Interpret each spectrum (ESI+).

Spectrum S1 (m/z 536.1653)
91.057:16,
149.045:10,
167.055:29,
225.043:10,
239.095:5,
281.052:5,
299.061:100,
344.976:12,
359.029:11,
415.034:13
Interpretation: Likely siloxane background ion. Observed at 6.9 min.

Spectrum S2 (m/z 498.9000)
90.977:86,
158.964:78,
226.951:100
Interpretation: Likely salt cluster ion: C7H3O10F6Na6+. Observed at 6.9 min.

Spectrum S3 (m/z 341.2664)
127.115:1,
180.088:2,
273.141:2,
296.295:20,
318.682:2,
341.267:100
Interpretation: Ion formula C18H38NaO4+; adduct and structure open. This ion alone may not settle the call. Observed at 7.0 min.

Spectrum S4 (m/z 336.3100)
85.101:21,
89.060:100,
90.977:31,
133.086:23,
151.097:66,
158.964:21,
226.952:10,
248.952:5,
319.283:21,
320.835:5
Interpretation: Tentatively Triethylene Glycol Monododecyl Ether, CCCCCCCCCCCCOCCOCCOCCO or a related isomer (C18H38O4, [M+NH4]+). Likely class: Organooxygen compounds. Observed at 7.0 min.
Annotated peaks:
- 319.283: C18H39O4+
- 151.097: C6H15O4+
- 85.101: C6H13+
Possible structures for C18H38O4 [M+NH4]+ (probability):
- Triethylene Glycol Monododecyl Ether, CCCCCCCCCCCCOCCOCCOCCO, p=70%
- 2-[2-[2-(10-methylundecoxy)ethoxy]ethoxy]ethanol, CC(C)CCCCCCCCCOCCOCCOCCO, p=6%
- 2-[2-[2-(3-methylundecoxy)ethoxy]ethoxy]ethanol, CCCCCCCCC(C)CCOCCOCCOCCO, p=5%
- 2-[2-[2-(9-methylundecoxy)ethoxy]ethoxy]ethanol, CCC(C)CCCCCCCCOCCOCCOCCO, p=4%
- 2-[2-[2-(5-methylundecoxy)ethoxy]ethoxy]ethanol, CCCCCCC(C)CCCCOCCOCCOCCO, p=3%
- none of these, p=12%

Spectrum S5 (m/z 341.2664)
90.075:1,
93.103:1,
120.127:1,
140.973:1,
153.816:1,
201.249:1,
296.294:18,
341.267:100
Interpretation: Ion formula C18H38NaO4+; adduct and structure open. This ion alone may not settle the call. Observed at 7.0 min.

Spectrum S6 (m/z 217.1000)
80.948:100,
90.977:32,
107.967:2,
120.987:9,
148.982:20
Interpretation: Likely inorganic or metal-containing ion. Observed at 7.0 min.

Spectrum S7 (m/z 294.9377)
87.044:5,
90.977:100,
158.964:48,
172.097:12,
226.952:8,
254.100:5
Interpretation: Likely inorganic or metal-containing ion. Observed at 6.8 min.

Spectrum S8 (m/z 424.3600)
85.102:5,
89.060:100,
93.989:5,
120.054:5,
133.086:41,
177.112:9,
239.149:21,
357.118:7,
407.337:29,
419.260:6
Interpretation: [M+NH4]+ of C22H46O6; probably Laureth-5, CCCCCCCCCCCCOCCOCCOCCOCCOCCO or a near isomer. Likely class: Organooxygen compounds. Observed at 6.9 min.
Annotated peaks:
- 407.337: C22H47O6+
- 239.149: C10H23O6+
- 85.102: C6H13+
Possible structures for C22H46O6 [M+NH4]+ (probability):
- Laureth-5, CCCCCCCCCCCCOCCOCCOCCOCCOCCO, p=80%
- none of these, p=20%

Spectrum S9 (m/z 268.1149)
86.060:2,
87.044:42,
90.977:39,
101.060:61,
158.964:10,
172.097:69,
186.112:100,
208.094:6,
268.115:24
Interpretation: C11H19NNaO5+; most likely C11H19NO5 as [M+Na]+. No structure assigned. Likely class: Carboxylic acids and derivatives. This ion alone may not settle the call. Observed at 6.9 min.
Annotated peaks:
- 268.115: C11H19NNaO5+ (precursor)
- 208.094: C9H15NNaO3+
- 186.112: C9H16NO3+
- 172.097: C8H14NO3+
- 101.060: C5H9O2+
- 87.044: C4H7O2+

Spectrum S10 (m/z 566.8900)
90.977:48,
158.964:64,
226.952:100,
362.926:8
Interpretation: Likely inorganic or metal-containing ion. Observed at 6.8 min.

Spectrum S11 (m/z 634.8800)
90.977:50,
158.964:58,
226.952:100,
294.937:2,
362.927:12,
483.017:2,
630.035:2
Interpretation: Likely inorganic or metal-containing ion. Observed at 7.0 min.

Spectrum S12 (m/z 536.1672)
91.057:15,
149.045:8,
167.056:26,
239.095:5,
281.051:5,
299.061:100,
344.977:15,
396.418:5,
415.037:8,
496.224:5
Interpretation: Likely siloxane background ion. Observed at 7.0 min.

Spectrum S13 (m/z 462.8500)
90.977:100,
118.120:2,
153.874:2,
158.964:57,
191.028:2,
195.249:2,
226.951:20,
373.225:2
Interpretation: Likely salt cluster ion: C4H8O10Cl2Na6K+. Observed at 7.0 min.

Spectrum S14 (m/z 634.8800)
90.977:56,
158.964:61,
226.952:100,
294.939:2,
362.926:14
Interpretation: Likely inorganic or metal-containing ion. Observed at 7.1 min.

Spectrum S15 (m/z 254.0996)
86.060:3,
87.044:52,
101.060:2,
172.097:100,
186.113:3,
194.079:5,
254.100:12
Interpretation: Tentatively 2-[acetyl(2-acetyloxyethyl)amino]ethyl acetate, CC(=O)OCCN(CCOC(C)=O)C(C)=O (C10H17NO5, [M+Na]+). Observed at 6.9 min.
Annotated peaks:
- 254.100: C10H17NNaO5+ (precursor)
- 194.079: C8H13NNaO3+
- 172.097: C8H14NO3+
- 87.044: C4H7O2+
Possible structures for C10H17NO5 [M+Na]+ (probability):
- 2-[acetyl(2-acetyloxyethyl)amino]ethyl acetate, CC(=O)OCCN(CCOC(C)=O)C(C)=O, p=65%
- none of these, p=35%

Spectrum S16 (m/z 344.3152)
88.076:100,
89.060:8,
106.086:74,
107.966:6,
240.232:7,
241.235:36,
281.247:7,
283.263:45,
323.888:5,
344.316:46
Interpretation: [M+H]+ of C20H41NO3; probably N,N-bis(2-hydroxyethyl)hexadecanamide, CCCCCCCCCCCCCCCC(=O)N(CCO)CCO or a near isomer. Likely class: Fatty Acyls. Observed at 7.1 min.
Annotated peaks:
- 344.316: C20H42NO3+ (precursor)
- 283.263: C18H35O2+
- 281.247: C18H33O2+
- 240.232: C15H30NO+
- 106.086: C4H12NO2+
- 88.076: C4H10NO+
Possible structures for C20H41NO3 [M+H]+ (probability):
- N,N-bis(2-hydroxyethyl)hexadecanamide, CCCCCCCCCCCCCCCC(=O)N(CCO)CCO, p=72%
- none of these, p=28%

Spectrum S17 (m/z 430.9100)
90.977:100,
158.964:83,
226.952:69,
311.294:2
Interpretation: Likely inorganic or metal-containing ion. Observed at 7.0 min.

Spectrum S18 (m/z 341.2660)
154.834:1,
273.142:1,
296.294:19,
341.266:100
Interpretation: Ion formula C18H38NaO4+; adduct and structure open. This ion alone may not settle the call. Observed at 6.9 min.

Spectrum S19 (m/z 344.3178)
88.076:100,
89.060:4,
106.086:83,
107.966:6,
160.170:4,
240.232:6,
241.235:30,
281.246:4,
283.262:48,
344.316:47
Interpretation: [M+H]+ of C20H41NO3; probably N,N-bis(2-hydroxyethyl)hexadecanamide, CCCCCCCCCCCCCCCC(=O)N(CCO)CCO or a near isomer. Observed at 6.8 min.
Annotated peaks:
- 344.316: C20H42NO3+ (precursor)
- 283.262: C18H35O2+
- 240.232: C15H30NO+
- 106.086: C4H12NO2+
- 88.076: C4H10NO+
Possible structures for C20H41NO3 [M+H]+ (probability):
- N,N-bis(2-hydroxyethyl)hexadecanamide, CCCCCCCCCCCCCCCC(=O)N(CCO)CCO, p=72%
- none of these, p=28%

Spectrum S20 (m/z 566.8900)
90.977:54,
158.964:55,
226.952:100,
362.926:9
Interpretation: Likely inorganic or metal-containing ion. Observed at 7.0 min.

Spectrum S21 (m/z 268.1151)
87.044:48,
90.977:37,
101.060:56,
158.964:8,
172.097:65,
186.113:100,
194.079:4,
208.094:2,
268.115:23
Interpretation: C11H19NNaO5+; most likely C11H19NO5 as [M+Na]+. No structure assigned. Likely class: Carboxylic acids and derivatives. This ion alone may not settle the call. Observed at 7.0 min.
Annotated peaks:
- 268.115: C11H19NNaO5+ (precursor)
- 186.113: C9H16NO3+
- 172.097: C8H14NO3+
- 101.060: C5H9O2+
- 87.044: C4H7O2+

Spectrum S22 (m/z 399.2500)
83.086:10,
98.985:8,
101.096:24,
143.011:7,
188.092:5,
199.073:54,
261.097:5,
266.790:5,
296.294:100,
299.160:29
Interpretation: [M+H]+ of C18H39O7P, probably Tri(butoxyethyl)phosphate, CCCCOCCOP(=O)(OCCOCCCC)OCCOCCCC. Likely class: Organic phosphoric acids and derivatives. Observed at 6.9 min.
Annotated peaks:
- 299.160: C12H28O6P+ (piece *OP(=O)(OCCOCCCC)OCCOCCCC)
- 199.073: C6H16O5P+
- 143.011: C2H8O5P+
- 101.096: C6H13O+ (piece *CCOCCCC)
- 98.985: H4O4P+
- 83.086: C6H11+
Possible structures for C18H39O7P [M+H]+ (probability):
- Tri(butoxyethyl)phosphate, CCCCOCCOP(=O)(OCCOCCCC)OCCOCCCC, p=89%
- none of these, p=11%

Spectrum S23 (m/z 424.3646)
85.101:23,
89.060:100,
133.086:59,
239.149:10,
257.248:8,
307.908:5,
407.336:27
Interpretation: [M+NH4]+ of C22H46O6; probably Laureth-5, CCCCCCCCCCCCOCCOCCOCCOCCOCCO or a near isomer. Observed at 6.8 min.
Annotated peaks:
- 407.336: C22H47O6+
- 239.149: C10H23O6+
- 85.101: C6H13+
Possible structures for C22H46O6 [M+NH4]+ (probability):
- Laureth-5, CCCCCCCCCCCCOCCOCCOCCOCCOCCO, p=81%
- none of these, p=19%

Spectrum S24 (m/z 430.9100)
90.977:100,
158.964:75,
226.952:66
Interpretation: Likely inorganic or metal-containing ion. Observed at 6.9 min.

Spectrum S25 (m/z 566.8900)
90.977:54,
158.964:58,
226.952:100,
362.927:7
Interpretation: Likely inorganic or metal-containing ion. Observed at 6.9 min.

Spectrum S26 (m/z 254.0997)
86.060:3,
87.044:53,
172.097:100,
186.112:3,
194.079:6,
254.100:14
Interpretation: Tentatively 2-[acetyl(2-acetyloxyethyl)amino]ethyl acetate, CC(=O)OCCN(CCOC(C)=O)C(C)=O (C10H17NO5, [M+Na]+). Observed at 7.1 min.
Annotated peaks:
- 254.100: C10H17NNaO5+ (precursor)
- 194.079: C8H13NNaO3+
- 172.097: C8H14NO3+
- 87.044: C4H7O2+
Possible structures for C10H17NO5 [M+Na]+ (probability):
- 2-[acetyl(2-acetyloxyethyl)amino]ethyl acetate, CC(=O)OCCN(CCOC(C)=O)C(C)=O, p=65%
- none of these, p=35%

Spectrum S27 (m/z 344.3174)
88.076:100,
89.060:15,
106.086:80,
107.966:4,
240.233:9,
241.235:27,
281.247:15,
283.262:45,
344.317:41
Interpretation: [M+H]+ of C20H41NO3; probably N,N-bis(2-hydroxyethyl)hexadecanamide, CCCCCCCCCCCCCCCC(=O)N(CCO)CCO or a near isomer. Likely class: Fatty Acyls. Observed at 6.9 min.
Annotated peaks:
- 344.317: C20H42NO3+ (precursor)
- 283.262: C18H35O2+
- 281.247: C18H33O2+
- 240.233: C15H30NO+
- 106.086: C4H12NO2+
- 88.076: C4H10NO+
Possible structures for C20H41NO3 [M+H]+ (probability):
- N,N-bis(2-hydroxyethyl)hexadecanamide, CCCCCCCCCCCCCCCC(=O)N(CCO)CCO, p=72%
- none of these, p=28%

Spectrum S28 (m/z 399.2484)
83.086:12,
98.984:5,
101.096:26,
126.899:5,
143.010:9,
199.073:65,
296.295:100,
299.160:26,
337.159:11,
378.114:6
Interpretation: [M+H]+ of C18H39O7P, probably Tri(butoxyethyl)phosphate, CCCCOCCOP(=O)(OCCOCCCC)OCCOCCCC. Observed at 6.8 min.
Annotated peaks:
- 299.160: C12H28O6P+ (piece *OP(=O)(OCCOCCCC)OCCOCCCC)
- 199.073: C6H16O5P+
- 143.010: C2H8O5P+
- 101.096: C6H13O+ (piece *CCOCCCC)
- 98.984: H4O4P+
- 83.086: C6H11+
Possible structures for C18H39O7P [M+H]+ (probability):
- Tri(butoxyethyl)phosphate, CCCCOCCOP(=O)(OCCOCCCC)OCCOCCCC, p=89%
- none of these, p=11%

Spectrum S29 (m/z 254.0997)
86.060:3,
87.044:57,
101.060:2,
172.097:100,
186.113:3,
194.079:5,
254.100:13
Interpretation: Tentatively 2-[acetyl(2-acetyloxyethyl)amino]ethyl acetate, CC(=O)OCCN(CCOC(C)=O)C(C)=O (C10H17NO5, [M+Na]+). Likely class: Carboxylic acids and derivatives. Observed at 7.0 min.
Annotated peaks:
- 254.100: C10H17NNaO5+ (precursor)
- 194.079: C8H13NNaO3+
- 172.097: C8H14NO3+
- 87.044: C4H7O2+
Possible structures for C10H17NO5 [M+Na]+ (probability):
- 2-[acetyl(2-acetyloxyethyl)amino]ethyl acetate, CC(=O)OCCN(CCOC(C)=O)C(C)=O, p=65%
- none of these, p=35%

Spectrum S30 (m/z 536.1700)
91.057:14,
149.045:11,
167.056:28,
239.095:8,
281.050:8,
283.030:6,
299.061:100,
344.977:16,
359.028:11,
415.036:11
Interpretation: Likely siloxane background ion. Observed at 6.8 min.

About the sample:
Acquired on: Q-Exactive
Study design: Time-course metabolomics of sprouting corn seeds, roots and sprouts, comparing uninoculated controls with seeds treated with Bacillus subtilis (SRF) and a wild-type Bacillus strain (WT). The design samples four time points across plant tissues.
Sample metadata: run type: blank
Dataset: Corn Time Laps II
Accession: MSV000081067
